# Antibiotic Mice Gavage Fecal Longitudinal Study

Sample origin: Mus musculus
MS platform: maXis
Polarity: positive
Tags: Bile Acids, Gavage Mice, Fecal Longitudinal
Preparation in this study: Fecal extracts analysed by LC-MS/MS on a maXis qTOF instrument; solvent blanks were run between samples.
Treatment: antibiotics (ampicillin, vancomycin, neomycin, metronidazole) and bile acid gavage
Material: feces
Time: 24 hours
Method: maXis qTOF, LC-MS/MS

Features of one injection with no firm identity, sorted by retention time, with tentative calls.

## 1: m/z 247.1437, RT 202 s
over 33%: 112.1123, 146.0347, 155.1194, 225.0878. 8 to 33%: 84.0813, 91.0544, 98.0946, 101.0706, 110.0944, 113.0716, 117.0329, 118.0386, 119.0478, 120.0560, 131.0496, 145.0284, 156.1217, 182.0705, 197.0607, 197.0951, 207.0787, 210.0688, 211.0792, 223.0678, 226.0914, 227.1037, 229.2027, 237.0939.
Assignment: Small ions: 113.0716 C5H9N2O+, 112.1123 C7H14N+, 101.0706 C4H9N2O+, 91.0544 C7H7+, 84.0813 C5H10N+. Commonly read as 91.0544 (benzyl or tropylium), 84.0813 (lysine or pipecolate immonium), though other structures fit.

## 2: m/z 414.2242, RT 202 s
over 33%: 184.0731 [C5H15NO4P+]. 8 to 33%: 86.0971 [C5H12N+], 104.1049, 124.9988 [C2H6O4P+], 199.1797. up to 8%: 84.0811 [C5H10N+], 98.0560, 105.0686, 110.0728, 116.0707, 121.0976, 123.0948, 127.0353, 129.1012, 130.0816, 133.1024, 157.0994, 159.1123, 177.0548, 185.0768, 185.1639, 192.1211, 202.1224, 204.1330, 213.0791, 231.1569, 249.1343, 396.2105.
Assignment: A weak lead: LPC 9:0;O, C17H36NO8P, [M+H]+.

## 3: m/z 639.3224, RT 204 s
over 33%: 116.0696 [C5H10NO2+], 217.1162, 230.1175 [C14H16NO2+], 264.1224 [C14H18NO4+], 311.1760 [C19H23N2O2+], 341.1836, 359.1967 [C20H27N2O4+], 387.1908 [C21H27N2O5+]. 8 to 33%: 162.0580, 181.0520 [C12H7NO+•], 213.1227 [C10H17N2O3+], 228.1040, 233.1612 [C9H21N4O3+], 261.1563 [C10H21N4O4+], 282.1321 [C14H20NO5+], 312.1809, 313.1901 [C19H25N2O2+], 323.1677, 339.1653, 342.1937 [C20H26N2O3+•], 360.1982, 369.1808 [C21H25N2O4+], 377.2021 [C15H29N4O7+], 395.2155, 440.2205 [C17H34N3O10+], 452.2106 [C19H34NO11+], 470.2283 [C27H34O7+•], 585.2899 [C30H41N4O8+ (3 H2O lost)].
Assignment: C30H47N4O11+; most likely C30H46N4O11 as [M+H]+. No structure assigned.
Chance of each structure for C30H46N4O11 [M+H]+: CC(C)CC(NC(=O)C(Cc1ccccc1)NCC(=O)C(O)C(O)C(O)CO)C(=O)NC(C(=O)N1CCCC1C(=O)O)C(C)O (in silico) 0.12; other 0.88

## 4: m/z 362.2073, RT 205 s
over 33%: 116.0706 [C5H10NO2+], 120.0810 [C8H10N+]. 8 to 33%: 100.0749 [C5H10NO+], 103.0529, 121.0844, 201.1384 [C13H17N2+], 202.1213 [C13H16NO+], 247.1403, 248.1413. up to 8%: 120.0553 [C6H6N3+], 130.0859, 131.0525, 133.0571, 171.1122 [C8H15N2O2+], 174.0560, 190.1223 [C12H16NO+], 191.1252, 201.9994, 214.0883, 221.1320 [C17H17+], 230.0155, 230.1128 [C9H16N3O4+], 231.1299, 251.1314, 255.1088, 263.1482, 265.1203, 272.1785.
Assignment: [M+H]+ of C19H27N3O4; a weak lead is Val-Phe-Pro, CC(C)C(N)C(=O)NC(Cc1ccccc1)C(=O)N1CCCC1C(=O)O or something close to it. Class: Carboxylic acids and derivatives.
Chance of each structure for C19H27N3O4 [M+H]+: Val-Phe-Pro, CC(C)C(N)C(=O)NC(Cc1ccccc1)C(=O)N1CCCC1C(=O)O 0.07; Phe-Val-Pro, CC(C)C(NC(=O)C(N)Cc1ccccc1)C(=O)N1CCCC1C(=O)O 0.05; other 0.88

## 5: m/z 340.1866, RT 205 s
over 33%: 84.0448 [C4H6NO+], 116.0707 [C5H10NO2+]. 8 to 33%: 86.0971 [C5H12N+], 117.0753, 135.0833, 145.0285 [C9H5O2+], 155.0823, 197.1325 [C15H17+], 238.0829 [C10H12N3O4+]. up to 8%: 85.0840, 98.9772, 110.0712 [C5H8N3+], 112.0904, 120.0568, 130.0566, 130.0877, 136.0958 [C5H14NO3+], 156.0380, 157.1069, 162.0578, 175.0818, 177.0525, 182.0451 [C8H8NO4+], 184.0372, 191.0858 [C15H11+], 204.0419, 219.1328 [C9H19N2O4+], 231.1330 [C10H19N2O4+].
Assignment: Ion formula probably C16H26N3O5+.
Chance of each structure for C16H25N3O5 [M+H]+: CCC(C)C(NC(=O)C1CCC(=O)N1)C(=O)N1CCCC1C(=O)O 0.22; CC(C)CC(NC(=O)C1CCC(=O)N1)C(=O)N1CCCC1C(=O)O 0.15; C=CC(=O)NCC(=O)NC(C(=O)N1CCCC1C(=O)O)C(C)CC (in silico) 0.03; other 0.60

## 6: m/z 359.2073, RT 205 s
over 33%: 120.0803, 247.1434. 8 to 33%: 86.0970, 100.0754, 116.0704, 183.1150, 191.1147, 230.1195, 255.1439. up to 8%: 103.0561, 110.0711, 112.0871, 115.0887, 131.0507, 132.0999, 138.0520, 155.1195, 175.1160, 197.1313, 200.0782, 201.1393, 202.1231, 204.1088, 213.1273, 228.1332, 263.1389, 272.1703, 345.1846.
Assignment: Formula candidates: C19H27N4O3+ 0.19. Small ions: 120.0803 C8H10N+, 116.0704 C5H10NO2+, 86.0970 C5H12N+. Commonly read as 120.0803 (phenylalanine immonium), though other structures fit.

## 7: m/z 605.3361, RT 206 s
over 33%: 215.1392 [C10H19N2O3+], 229.1536 [C11H21N2O3+], 236.1141 [C12H16N2O3+•], 279.1317, 295.1644 [C15H23N2O4+], 313.1767 [C15H25N2O5+], 323.1633 [C21H23O3+], 331.1873 [C15H27N2O6+], 341.1697 [C16H25N2O6+], 349.1981 [C15H29N2O7+], 359.1813 [C16H27N2O7+]. 8 to 33%: 116.0720, 187.1446 [C9H19N2O2+], 200.0890 [C7H12N4O3+•], 218.1022 [C9H16NO5+], 230.1594, 251.1423 [C18H19O+], 265.1568, 269.1520, 293.1504 [C15H21N2O4+], 296.1695, 297.1402 [C9H21N4O7+], 314.1810, 332.1935, 377.1949, 392.2170, 406.2384, 436.2411.
Assignment: C27H49N4O11+; most likely C27H48N4O11 as [M+H]+. No structure assigned. Class: Carboxylic acids and derivatives.

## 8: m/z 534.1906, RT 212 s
over 33%: 147.0433 [C9H7O2+], 204.1027 [C12H14NO2+], 275.1757 [C16H23N2O2+], 292.1997 [C16H26N3O2+], 379.0739, 391.0790. 8 to 33%: 120.0808 [C8H10N+], 130.0544, 146.1646 [C7H20N3+], 162.0582 [C6H12NO2S+], 177.0574 [C7H13O3S+], 201.1110 [C10H17O4+], 213.1221 [C10H17N2O3+], 220.0901 [C11H14N3S+], 221.1300, 276.1751, 293.2054, 308.2003, 325.0775, 349.0701 [C12H17N2O8S+], 361.0706 [C13H17N2O8S+], 409.0938 [C19H21O8S+], 421.0963 [C20H21O8S+], 433.0890, 445.0865, 451.1042, 463.1006, 517.1320.
Assignment: C25H32N3O8S+; most likely C25H31N3O8S as [M+H]+. No structure assigned. A better scan would help confirm this.
Chance of each structure for C25H31N3O8S [M+H]+: O=C(C=Cc1ccc(O)cc1)NCCCCNCCCNC(=O)C=Cc1ccc(O)c(OS(=O)(=O)O)c1 (in silico) 0.10; O=C(C=Cc1ccc(O)cc1)NCCCCNCCCNC(=O)C=Cc1ccc(OS(=O)(=O)O)c(O)c1 (in silico) 0.04; other 0.86

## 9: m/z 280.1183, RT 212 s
over 33%: 117.0327 [C8H5O+], 145.0288 [C9H5O2+], 149.0594 [C9H9O2+], 177.0544 [C10H9O3+]. 8 to 33%: 89.0379 [C7H5+], 103.0521, 120.0808 [C8H10N+], 130.0659 [C9H8N+], 134.0324, 136.0480, 222.0788, 235.0847 [C12H13NO4+•]. up to 8%: 78.0375, 91.0523, 104.0536, 137.0582, 145.0724, 146.0602 [C9H8NO+], 149.1078, 150.0213, 151.0868, 172.0257, 178.1302, 184.0919, 189.1672, 204.0783, 219.0948, 221.0744.
Assignment: C14H18NO5+; most likely C14H17NO5 as [M+H]+. No structure assigned.
Chance of each structure for C14H17NO5 [M+H]+: COc1cc(C=CC(=O)OCC(=O)N(C)C)ccc1O 0.11; COc1cc(C=CC(=O)NCCCC(=O)O)ccc1O (in silico) 0.05; CCNC(=O)COC(=O)C=Cc1ccc(O)c(OC)c1 0.05; CCOC(=O)CNC(=O)C=Cc1ccc(O)c(OC)c1 0.05; other 0.74

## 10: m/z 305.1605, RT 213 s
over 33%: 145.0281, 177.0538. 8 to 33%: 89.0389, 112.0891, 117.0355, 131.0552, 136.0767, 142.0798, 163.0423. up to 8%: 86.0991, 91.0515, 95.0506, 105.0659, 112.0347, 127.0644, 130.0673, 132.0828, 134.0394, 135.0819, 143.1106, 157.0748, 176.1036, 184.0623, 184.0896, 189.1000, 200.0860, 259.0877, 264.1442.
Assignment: Formula candidates: C15H21N4O3+ 0.34. Small ions: 89.0389 C7H5+.

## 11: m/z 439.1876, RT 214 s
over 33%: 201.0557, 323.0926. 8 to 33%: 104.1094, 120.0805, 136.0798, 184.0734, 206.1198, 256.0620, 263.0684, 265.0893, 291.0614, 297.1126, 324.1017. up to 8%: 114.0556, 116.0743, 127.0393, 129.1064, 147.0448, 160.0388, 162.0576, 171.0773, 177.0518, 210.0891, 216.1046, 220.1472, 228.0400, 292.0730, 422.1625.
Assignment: Formula candidates: C21H31N2O6S+ 0.25. Small ions: 127.0393 C6H7O3+, 120.0805 C8H10N+, 114.0556 C5H8NO2+.

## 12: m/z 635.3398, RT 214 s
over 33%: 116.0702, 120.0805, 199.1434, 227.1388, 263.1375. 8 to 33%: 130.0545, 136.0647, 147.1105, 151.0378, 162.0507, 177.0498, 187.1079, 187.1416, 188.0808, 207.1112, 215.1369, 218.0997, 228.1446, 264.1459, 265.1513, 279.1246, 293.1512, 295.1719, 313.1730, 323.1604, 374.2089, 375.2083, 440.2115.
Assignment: Small ions: 120.0805 C8H10N+, 116.0702 C5H10NO2+. Commonly read as 120.0805 (phenylalanine immonium), though other structures fit.

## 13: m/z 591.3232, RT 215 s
over 33%: 116.0713 [C5H10NO2+], 201.1251 [C12H15N3+•], 204.0859 [C8H14NO5+], 229.1531 [C11H21N2O3+], 251.1383 [C13H19N2O3+], 279.1342 [C14H19N2O4+], 281.1496 [C14H21N2O4+], 299.1631 [C19H23O3+], 309.1440 [C15H21N2O5+], 317.1709 [C14H25N2O6+], 327.1565 [C15H23N2O6+]. 8 to 33%: 120.0798 [C8H10N+], 167.0747, 177.0556, 212.1328, 215.1422 [C15H19O+], 222.0988 [C11H14N2O3+•], 229.1192 [C10H17N2O4+], 263.1371 [C14H19N2O3+], 300.1641, 310.1492, 318.1731, 328.1670, 335.1824 [C14H27N2O7+], 345.1651 [C15H25N2O7+], 392.2197 [C22H32O6+•], 422.2336, 458.2438.
Assignment: C26H47N4O11+; most likely C26H46N4O11 as [M+H]+. No structure assigned.

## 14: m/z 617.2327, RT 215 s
over 33%: 177.0545 [C10H9O3+]. 8 to 33%: 145.0283 [C9H5O2+], 178.0578, 207.0645 [C11H11O4+], 251.1361, 265.1534 [C14H21N2O3+], 307.1332 [C20H19O3+]. up to 8%: 147.0476, 149.0568, 160.0402, 162.0608, 193.1124, 204.1051, 208.0576, 209.1240, 211.1512, 213.0774, 213.1238 [C10H17N2O3+], 226.1139, 227.1348, 230.1418, 242.0894, 263.1420 [C19H19O+], 279.1418 [C12H23O7+], 293.2051, 295.1693 [C20H23O2+], 441.1903 [C25H29O7+], 478.0142.
Assignment: Ion formula C30H37N2O12+; adduct and structure open. A better scan would help confirm this.

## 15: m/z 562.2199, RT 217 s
over 33%: 177.0569. 8 to 33%: 145.0245 [C4H5N2O4+], 160.0430 [C6H10NO2S+], 162.0549 [C9H8NO2+], 172.0415 [C7H10NO2S+], 178.0562, 190.0482, 213.1210, 229.1589 [C16H21O+], 243.1480 [C15H19N2O+], 265.1509. up to 8%: 116.0686, 120.0792, 132.0451 [C8H6NO+], 151.0813, 158.0613, 163.0443, 173.0374, 174.0532, 208.0614 [C10H10NO4+], 215.1392 [C10H19N2O3+], 222.0939 [C12H16NOS+], 248.1362, 324.1282, 325.0768, 347.1924, 349.0619, 367.0810 [C20H15O7+].
Assignment: C27H36N3O8S+; most likely C27H35N3O8S as [M+H]+. No structure assigned. A better scan would help confirm this.
Chance of each structure for C27H35N3O8S [M+H]+: COc1cc(C=CC(=O)NCCCCNC(=O)CC(SCC(N)C(=O)O)c2ccc(O)c(OC)c2)ccc1O (in silico) 0.12; other 0.88

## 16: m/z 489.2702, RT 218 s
over 33%: 199.1436 [C10H19N2O2+]. 8 to 33%: 116.0701 [C5H10NO2+], 120.0822, 171.1539, 177.0536 [C10H9O3+], 200.1434 [C14H18N+], 227.1409 [C14H17N3+•], 231.1355 [C13H17N3O+•], 263.1369 [C14H19N2O3+]. up to 8%: 84.0451 [C4H6NO+], 98.0935, 110.0700, 118.0455, 128.0494 [C9H6N+], 133.0666, 143.1158, 145.0285 [C9H5O2+], 146.0618, 148.0632, 151.0845, 163.0619 [C7H7N4O+], 187.1415, 209.0917 [C10H13N2O3+], 228.1278, 233.1304, 242.1385 [C12H20NO4+], 243.1091 [C9H15N4O4+], 250.1562.
Assignment: Ion formula probably C25H37N4O6+.

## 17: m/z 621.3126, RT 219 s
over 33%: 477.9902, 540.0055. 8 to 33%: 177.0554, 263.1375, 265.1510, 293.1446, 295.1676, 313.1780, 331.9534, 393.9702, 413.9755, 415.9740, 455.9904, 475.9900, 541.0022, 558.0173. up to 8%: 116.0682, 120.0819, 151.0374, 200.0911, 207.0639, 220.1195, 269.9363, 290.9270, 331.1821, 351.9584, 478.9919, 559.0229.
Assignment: Ion formula probably C30H45N4O10+. Another ion of the same compound would help confirm this. Much of the strong signal is not assigned to this ion.

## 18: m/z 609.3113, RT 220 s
over 33%: 116.0711 [C5H10NO2+], 206.1019 [C8H16NO5+], 263.1410. 8 to 33%: 120.0823, 177.0558, 188.0354, 204.0886 [C11H12N2O2+•], 207.1094 [C6H15N4O4+], 208.0668, 213.1246, 233.1151, 249.1226 [C13H17N2O3+], 265.1552 [C14H21N2O3+], 266.1540 [C18H20NO+], 275.1385 [C15H19N2O3+], 281.1497 [C14H21N2O4+], 283.1692 [C19H23O2+], 313.0681, 316.0875, 319.1854 [C14H27N2O6+], 329.1676, 347.1732 [C19H25NO5+•]. up to 8%: 187.1114 [C13H15O+], 187.1373, 291.0958 [C14H15N2O5+], 295.1697 [C20H23O2+], 348.1778, 409.0887 [C17H17N2O10+].
Assignment: C29H45N4O10+; most likely C29H44N4O10 as [M+H]+. No structure assigned. A better scan would help confirm this.

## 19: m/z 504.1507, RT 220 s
over 33%: 162.0556 [C9H8NO2+]. 8 to 33%: 132.0665, 137.0628, 146.0605 [C9H8NO+], 163.0599, 177.0552 [C10H9O3+], 190.0494 [C10H8NO3+], 194.1352, 208.0710, 251.1371, 331.1982. up to 8%: 116.0733, 134.0704, 136.0755 [C8H10NO+], 147.1254, 148.0626, 148.1128 [C10H14N+], 150.0563, 175.0465, 178.0634, 192.1000, 197.1280, 211.1440, 214.1317, 245.1513, 273.1649 [C21H21+], 328.1627, 381.0897.
Assignment: Ion formula probably C24H26NO11+. A better scan would help confirm this.
